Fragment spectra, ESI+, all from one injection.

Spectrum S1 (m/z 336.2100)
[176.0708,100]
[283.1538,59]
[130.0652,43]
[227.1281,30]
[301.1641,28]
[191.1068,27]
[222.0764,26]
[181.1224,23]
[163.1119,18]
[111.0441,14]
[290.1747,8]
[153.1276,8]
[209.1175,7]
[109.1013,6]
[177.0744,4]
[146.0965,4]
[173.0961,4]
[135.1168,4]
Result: Fragments with one fitting formula: 153.1276 C10H17O+, 130.0652 C9H8N+, 109.1013 C8H13+. Possible markers: 130.0652 (indole methylene). Retention time: 2.9 min.

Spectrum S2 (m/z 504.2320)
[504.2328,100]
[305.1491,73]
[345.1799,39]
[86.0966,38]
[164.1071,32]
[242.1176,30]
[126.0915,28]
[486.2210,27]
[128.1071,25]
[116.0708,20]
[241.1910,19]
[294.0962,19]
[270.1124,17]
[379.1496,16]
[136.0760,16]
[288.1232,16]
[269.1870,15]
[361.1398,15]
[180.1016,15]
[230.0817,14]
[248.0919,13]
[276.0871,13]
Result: Losses from the precursor: H2O to 486.2210. Fragments with one fitting formula: 136.0760 C8H10NO+, 126.0915 C7H12NO+, 116.0708 C5H10NO2+, 86.0966 C5H12N+. Possible markers: 136.0760 (tyrosine immonium), 86.0966 (leucine or isoleucine immonium). Candidate ion formulas, none certain: C25H34N3O8+, score 0.08. Retention time: 2.8 min.

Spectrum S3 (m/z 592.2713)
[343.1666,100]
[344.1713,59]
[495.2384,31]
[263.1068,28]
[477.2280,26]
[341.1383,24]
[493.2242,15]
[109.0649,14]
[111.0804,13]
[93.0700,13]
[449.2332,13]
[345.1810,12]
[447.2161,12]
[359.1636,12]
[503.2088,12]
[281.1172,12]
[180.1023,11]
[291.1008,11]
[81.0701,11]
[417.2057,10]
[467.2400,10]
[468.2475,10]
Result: Fragments with one fitting formula: 109.0649 C7H9O+, 93.0700 C7H9+, 81.0701 C6H9+. Retention time: 3.2 min.

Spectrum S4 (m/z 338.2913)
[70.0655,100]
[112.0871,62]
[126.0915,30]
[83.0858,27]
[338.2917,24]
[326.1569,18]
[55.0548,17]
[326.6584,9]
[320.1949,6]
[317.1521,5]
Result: Fragments with one fitting formula: 126.0915 C7H12NO+, 112.0871 C5H10N3+, 83.0858 C6H11+, 70.0655 C4H8N+, 55.0548 C4H7+. Possible markers: 70.0655 (proline immonium). Candidate ion formulas, none certain: C18H36N5O+, score 0.17. Retention time: 3.3 min.

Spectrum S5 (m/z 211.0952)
[179.0705,100] = C10H11O3+ (loss of CH4O)
[126.0914,88]
[99.0441,88] = C5H7O2+
[153.0911,87] = C9H13O2+ (loss of C2H2O2)
[83.0857,57] = C6H11+
[133.1012,51]
[194.1176,51]
[211.0954,48] = C11H15O4+ precursor
[109.0649,46] = C7H9O+
[107.0856,46] = C8H11+
[109.1013,44] = C8H13+
[135.0805,39] = C9H11O+ (loss of C2H4O3)
[95.0856,39] = C7H11+
[105.0700,38] = C8H9+
[193.1219,36]
[135.1169,36]
[95.0492,36] = C6H7O+
[55.0548,35] = C4H7+
[193.0861,34] = C11H13O3+ (loss of H2O)
[93.0700,32] = C7H9+
[119.0856,30] = C9H11+ (loss of C2H4O4)
[151.1118,28]
Result: Tentative composition C11H15O4+. Retention time: 2.8 min.

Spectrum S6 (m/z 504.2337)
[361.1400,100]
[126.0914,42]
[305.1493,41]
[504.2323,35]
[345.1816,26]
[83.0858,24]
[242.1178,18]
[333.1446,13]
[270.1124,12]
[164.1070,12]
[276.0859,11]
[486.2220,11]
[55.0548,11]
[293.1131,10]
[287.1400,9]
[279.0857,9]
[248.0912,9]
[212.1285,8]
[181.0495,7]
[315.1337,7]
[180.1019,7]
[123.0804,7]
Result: Losses from the precursor: H2O to 486.2220. Fragments with one fitting formula: 83.0858 C6H11+, 55.0548 C4H7+. Candidate ion formulas, none certain: C25H34N3O8+, score 0.39. Retention time: 3.2 min.

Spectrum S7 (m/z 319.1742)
[167.0340,100] = C8H7O4+
[245.1384,48] = C12H21O5+ (loss of C3H6O2)
[121.1012,30]
[99.0441,26] = C5H7O2+
[301.1641,22] = C15H25O6+ (loss of H2O)
[163.1118,21] = C11H15O+
[139.1117,20] = C9H15O+
[147.0441,19] = C9H7O2+
[123.0441,16] = C7H7O2+
[227.1279,15] = C12H19O4+ (loss of C3H8O3)
[283.1538,12] = C15H23O5+ (loss of 2 H2O)
[165.0547,12] = C9H9O3+
[135.1168,12] = C10H15+
[132.0292,11]
[145.1012,9] = C11H13+
[181.1222,8] = C11H17O2+
[93.0700,8] = C7H9+
[95.0856,7] = C7H11+
[166.0858,7]
[71.0495,7] = C4H7O+
[81.0701,6] = C6H9+
[79.0545,5] = C6H7+
Result: Likely formula C15H26O7 ([M+H]+, ion C15H27O7+). A better scan would help confirm this. Retention time: 2.7 min.

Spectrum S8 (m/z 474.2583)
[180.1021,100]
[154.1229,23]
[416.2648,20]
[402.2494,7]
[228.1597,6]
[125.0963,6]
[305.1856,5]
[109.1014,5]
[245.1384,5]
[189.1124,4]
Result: Fragments with one fitting formula: 154.1229 C9H16NO+, 125.0963 C8H13O+. Candidate ion formulas, none certain: C21H42NNaO7P+, score 0.19. Retention time: 3.3 min.

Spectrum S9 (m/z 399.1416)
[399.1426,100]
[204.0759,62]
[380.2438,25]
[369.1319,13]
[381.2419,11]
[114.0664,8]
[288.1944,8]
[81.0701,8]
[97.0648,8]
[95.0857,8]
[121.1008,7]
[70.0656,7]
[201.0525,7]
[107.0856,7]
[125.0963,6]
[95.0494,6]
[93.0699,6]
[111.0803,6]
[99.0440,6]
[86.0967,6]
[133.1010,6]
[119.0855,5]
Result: Losses from the precursor: CH2O to 369.1319. Fragments with one fitting formula: 125.0963 C8H13O+, 119.0855 C9H11+, 107.0856 C8H11+, 95.0857 C7H11+, 95.0494 C6H7O+, 93.0699 C7H9+, 86.0967 C5H12N+, 81.0701 C6H9+, 70.0656 C4H8N+. Retention time: 2.9 min.

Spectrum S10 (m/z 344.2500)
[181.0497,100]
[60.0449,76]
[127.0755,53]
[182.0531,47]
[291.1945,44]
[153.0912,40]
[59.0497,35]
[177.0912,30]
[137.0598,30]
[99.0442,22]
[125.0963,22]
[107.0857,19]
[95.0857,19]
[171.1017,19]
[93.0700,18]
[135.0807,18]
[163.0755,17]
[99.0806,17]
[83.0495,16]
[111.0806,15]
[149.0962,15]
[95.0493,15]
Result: Fragments with one fitting formula: 135.0807 C9H11O+, 125.0963 C8H13O+, 111.0806 C7H11O+, 107.0857 C8H11+, 99.0806 C6H11O+, 99.0442 C5H7O2+, 95.0857 C7H11+, 95.0493 C6H7O+, 93.0700 C7H9+, 83.0495 C5H7O+, 60.0449 C2H6NO+, 59.0497 C3H7O+. Retention time: 2.8 min.

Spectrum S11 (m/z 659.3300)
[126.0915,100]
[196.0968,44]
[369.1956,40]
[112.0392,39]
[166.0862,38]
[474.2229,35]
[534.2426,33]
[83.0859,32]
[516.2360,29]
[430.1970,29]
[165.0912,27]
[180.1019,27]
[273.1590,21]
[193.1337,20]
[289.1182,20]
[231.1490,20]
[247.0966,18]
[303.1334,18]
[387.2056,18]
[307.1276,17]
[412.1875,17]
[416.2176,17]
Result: Fragments with one fitting formula: 126.0915 C7H12NO+, 112.0392 C5H6NO2+, 83.0859 C6H11+. Retention time: 3.6 min.

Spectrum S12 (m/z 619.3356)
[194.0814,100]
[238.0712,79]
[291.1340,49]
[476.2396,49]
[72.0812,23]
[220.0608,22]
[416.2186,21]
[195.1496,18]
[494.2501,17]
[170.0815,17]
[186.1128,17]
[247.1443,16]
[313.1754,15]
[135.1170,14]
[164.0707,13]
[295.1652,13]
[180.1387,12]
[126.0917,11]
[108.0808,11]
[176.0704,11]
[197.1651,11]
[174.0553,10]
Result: Fragments with one fitting formula: 170.0815 C8H12NO3+, 135.1170 C10H15+, 126.0917 C7H12NO+, 108.0808 C7H10N+, 72.0812 C4H10N+. Retention time: 3.2 min.

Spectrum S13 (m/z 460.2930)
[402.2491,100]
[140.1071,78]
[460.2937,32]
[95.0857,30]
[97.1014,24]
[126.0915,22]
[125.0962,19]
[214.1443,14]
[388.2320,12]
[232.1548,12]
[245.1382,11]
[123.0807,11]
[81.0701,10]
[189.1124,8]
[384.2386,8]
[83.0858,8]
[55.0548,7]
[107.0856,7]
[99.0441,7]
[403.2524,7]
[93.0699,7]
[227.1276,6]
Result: Fragments with one fitting formula: 126.0915 C7H12NO+, 123.0807 C8H11O+, 107.0856 C8H11+, 97.1014 C7H13+, 95.0857 C7H11+, 93.0699 C7H9+, 83.0858 C6H11+, 81.0701 C6H9+, 55.0548 C4H7+. Retention time: 3.2 min.

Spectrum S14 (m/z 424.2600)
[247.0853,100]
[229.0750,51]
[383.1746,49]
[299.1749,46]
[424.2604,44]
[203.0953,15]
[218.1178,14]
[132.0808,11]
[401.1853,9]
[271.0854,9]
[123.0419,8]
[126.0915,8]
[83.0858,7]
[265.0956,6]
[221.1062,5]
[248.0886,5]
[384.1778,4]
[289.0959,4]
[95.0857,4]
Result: Fragments with one fitting formula: 132.0808 C9H10N+, 126.0915 C7H12NO+, 83.0858 C6H11+. Retention time: 3.4 min.

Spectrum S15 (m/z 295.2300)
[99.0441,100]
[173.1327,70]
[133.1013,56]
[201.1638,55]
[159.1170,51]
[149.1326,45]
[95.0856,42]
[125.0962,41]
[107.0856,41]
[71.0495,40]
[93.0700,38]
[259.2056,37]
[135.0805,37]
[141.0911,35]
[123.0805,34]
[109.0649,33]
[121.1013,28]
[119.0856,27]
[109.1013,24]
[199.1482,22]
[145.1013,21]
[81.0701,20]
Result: Fragments with one fitting formula: 95.0856 C7H11+, 93.0700 C7H9+, 81.0701 C6H9+, 71.0495 C4H7O+. Retention time: 2.8 min.

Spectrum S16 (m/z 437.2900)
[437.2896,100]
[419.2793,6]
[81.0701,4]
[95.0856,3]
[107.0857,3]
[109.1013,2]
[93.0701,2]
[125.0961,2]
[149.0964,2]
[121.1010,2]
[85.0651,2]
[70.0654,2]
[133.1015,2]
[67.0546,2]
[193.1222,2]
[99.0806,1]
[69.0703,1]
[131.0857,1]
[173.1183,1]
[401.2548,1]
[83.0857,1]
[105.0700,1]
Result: Losses from the precursor: H2O to 419.2793. Fragments with one fitting formula: 173.1183 C9H17O3+, 149.0964 C10H13O+, 131.0857 C10H11+, 109.1013 C8H13+, 107.0857 C8H11+, 105.0700 C8H9+, 99.0806 C6H11O+, 95.0856 C7H11+, 93.0701 C7H9+, 85.0651 C5H9O+, 83.0857 C6H11+, 81.0701 C6H9+, 70.0654 C4H8N+, 69.0703 C5H9+, 67.0546 C5H7+. Possible markers: 70.0654 (proline immonium). Retention time: 3.5 min.

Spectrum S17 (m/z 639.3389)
[345.1812,100] = C19H25N2O4+
[639.3387,44] = C34H47N4O8+ precursor
[470.2652,37] = C26H36N3O5+
[166.0864,27] = C9H12NO2+
[514.2546,21] = C27H36N3O7+
[319.1650,12] = C17H23N2O4+
[126.0914,9] = C7H12NO+
[180.1020,9] = C10H14NO2+
[148.0756,8] = C9H10NO+
[346.1847,8]
[194.0811,7] = C10H12NO3+
[178.0863,7] = C10H12NO2+
[170.0812,7] = C8H12NO3+
[83.0857,6] = C6H11+
[301.1543,6] = C17H21N2O3+
[150.0914,6] = C9H12NO+
[168.1021,6] = C9H14NO2+
[321.1802,5] = C17H25N2O4+
[273.1594,5] = C16H21N2O2+
[303.1698,5] = C17H23N2O3+
[471.2682,5]
Result: Likely formula C34H46N4O8 ([M+H]+, ion C34H47N4O8+). Likely class: Tetrapyrroles and derivatives. Retention time: 3.1 min.

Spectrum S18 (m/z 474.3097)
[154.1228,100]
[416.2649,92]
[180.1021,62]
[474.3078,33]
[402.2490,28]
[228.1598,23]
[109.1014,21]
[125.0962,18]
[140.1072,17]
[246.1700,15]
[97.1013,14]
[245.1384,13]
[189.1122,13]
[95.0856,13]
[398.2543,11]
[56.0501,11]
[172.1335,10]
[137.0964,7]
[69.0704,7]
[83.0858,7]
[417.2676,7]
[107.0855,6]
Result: Fragments with one fitting formula: 154.1228 C9H16NO+, 140.1072 C8H14NO+, 137.0964 C9H13O+, 109.1014 C8H13+, 107.0855 C8H11+, 97.1013 C7H13+, 95.0856 C7H11+, 83.0858 C6H11+, 69.0704 C5H9+, 56.0501 C3H6N+. Retention time: 3.3 min.

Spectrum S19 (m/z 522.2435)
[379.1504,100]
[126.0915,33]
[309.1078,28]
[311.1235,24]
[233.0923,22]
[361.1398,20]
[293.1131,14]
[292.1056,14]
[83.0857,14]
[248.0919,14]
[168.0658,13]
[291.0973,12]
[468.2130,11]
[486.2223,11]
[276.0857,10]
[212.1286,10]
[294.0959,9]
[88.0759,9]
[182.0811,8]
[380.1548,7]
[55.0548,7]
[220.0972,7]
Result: Losses from the precursor: 2 H2O to 486.2223, 3 H2O to 468.2130. Fragments with one fitting formula: 126.0915 C7H12NO+, 88.0759 C4H10NO+, 83.0857 C6H11+, 55.0548 C4H7+. Candidate ion formulas, none certain: C21H42NNaO10P+, score 0.15. Retention time: 2.9 min.

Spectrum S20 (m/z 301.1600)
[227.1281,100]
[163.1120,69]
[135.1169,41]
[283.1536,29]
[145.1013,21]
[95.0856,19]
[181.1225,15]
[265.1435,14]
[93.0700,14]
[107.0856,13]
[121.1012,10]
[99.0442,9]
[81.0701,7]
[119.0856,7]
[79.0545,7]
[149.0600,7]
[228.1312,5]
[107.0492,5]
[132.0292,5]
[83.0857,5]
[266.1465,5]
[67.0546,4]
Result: Fragments with one fitting formula: 163.1120 C11H15O+, 135.1169 C10H15+, 119.0856 C9H11+, 107.0856 C8H11+, 99.0442 C5H7O2+, 95.0856 C7H11+, 93.0700 C7H9+, 81.0701 C6H9+, 79.0545 C6H7+. Retention time: 3.1 min.

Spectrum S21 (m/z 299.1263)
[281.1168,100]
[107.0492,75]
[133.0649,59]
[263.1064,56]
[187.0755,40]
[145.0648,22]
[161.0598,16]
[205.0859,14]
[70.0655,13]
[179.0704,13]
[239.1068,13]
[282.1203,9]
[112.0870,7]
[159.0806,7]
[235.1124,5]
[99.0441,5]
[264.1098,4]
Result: Losses from the precursor: H2O to 281.1168, 2 H2O to 263.1064. Fragments with one fitting formula: 112.0870 C5H10N3+, 70.0655 C4H8N+. Retention time: 2.8 min.

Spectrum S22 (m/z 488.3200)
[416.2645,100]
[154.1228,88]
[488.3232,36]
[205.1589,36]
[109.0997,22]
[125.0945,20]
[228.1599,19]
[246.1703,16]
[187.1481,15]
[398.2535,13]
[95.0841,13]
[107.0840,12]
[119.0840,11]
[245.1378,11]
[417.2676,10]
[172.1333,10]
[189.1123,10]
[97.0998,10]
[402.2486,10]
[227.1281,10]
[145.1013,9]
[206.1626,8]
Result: Fragments with one fitting formula: 145.1013 C11H13+. Retention time: 3.5 min.

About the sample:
Source: Homo sapiens
Mass spectrometer: Q Exactive
Sample metadata: method: C18 positive ESI, Q Exactive; material: feces; extract: ethanol-water (9:1); clinical group: healthy
Study: Amerindians UrbanizationGradient
